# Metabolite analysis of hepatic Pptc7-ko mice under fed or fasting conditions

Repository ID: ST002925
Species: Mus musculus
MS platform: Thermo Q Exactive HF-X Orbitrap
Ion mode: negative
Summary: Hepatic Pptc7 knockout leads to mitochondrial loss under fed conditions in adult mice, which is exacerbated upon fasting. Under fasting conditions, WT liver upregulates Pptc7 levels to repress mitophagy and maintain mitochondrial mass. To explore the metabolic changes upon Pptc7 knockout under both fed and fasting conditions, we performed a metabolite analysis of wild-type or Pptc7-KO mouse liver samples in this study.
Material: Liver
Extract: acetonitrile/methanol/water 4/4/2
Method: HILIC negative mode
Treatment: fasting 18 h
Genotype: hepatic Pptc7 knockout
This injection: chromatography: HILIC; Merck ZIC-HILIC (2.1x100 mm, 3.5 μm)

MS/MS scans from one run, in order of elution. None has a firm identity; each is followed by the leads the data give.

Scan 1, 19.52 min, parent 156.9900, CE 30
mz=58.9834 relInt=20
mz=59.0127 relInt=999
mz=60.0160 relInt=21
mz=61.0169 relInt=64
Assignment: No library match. No formula scored well. Neutral losses: H3PO4 to 59.0127. The spectrum may be mixed.

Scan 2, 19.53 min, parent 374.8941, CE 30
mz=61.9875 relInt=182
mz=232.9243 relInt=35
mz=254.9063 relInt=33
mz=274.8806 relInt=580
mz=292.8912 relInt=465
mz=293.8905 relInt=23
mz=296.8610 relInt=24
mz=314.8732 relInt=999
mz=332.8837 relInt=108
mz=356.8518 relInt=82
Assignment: Likely inorganic or metal-containing ion. Estimated probability 0.80.

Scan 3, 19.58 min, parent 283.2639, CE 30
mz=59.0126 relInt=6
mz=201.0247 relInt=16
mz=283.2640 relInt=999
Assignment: Composition C18H35O2-; not identified further.

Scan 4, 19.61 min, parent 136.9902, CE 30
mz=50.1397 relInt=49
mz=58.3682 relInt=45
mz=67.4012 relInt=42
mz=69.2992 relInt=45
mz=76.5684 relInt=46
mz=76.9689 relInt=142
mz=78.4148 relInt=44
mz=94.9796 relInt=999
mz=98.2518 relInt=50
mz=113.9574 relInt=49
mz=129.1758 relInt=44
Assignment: Likely inorganic or metal-containing ion. A better scan would help confirm this. Estimated probability 0.67.

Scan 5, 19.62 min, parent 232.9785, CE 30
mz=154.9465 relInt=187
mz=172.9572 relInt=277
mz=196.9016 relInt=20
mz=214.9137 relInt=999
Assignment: Likely inorganic or metal-containing ion. Estimated probability 0.80. The spectrum may be mixed.

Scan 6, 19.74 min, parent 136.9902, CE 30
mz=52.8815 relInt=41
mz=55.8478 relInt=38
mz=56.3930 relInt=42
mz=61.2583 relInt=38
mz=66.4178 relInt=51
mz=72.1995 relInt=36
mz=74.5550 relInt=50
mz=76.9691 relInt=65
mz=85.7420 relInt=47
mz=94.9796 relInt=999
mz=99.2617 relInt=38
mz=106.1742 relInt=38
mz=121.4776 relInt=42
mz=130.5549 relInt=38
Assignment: Likely inorganic or metal-containing ion. A better scan would help confirm this. Estimated probability 0.68.

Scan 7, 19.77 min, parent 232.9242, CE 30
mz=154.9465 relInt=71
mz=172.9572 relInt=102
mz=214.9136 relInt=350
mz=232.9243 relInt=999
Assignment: Likely inorganic or metal-containing ion. Estimated probability 0.80.

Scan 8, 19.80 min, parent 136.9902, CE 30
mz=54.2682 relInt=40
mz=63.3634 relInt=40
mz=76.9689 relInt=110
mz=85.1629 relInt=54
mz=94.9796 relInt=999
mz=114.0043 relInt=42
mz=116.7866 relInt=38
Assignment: Likely inorganic or metal-containing ion. A better scan would help confirm this. Estimated probability 0.72.
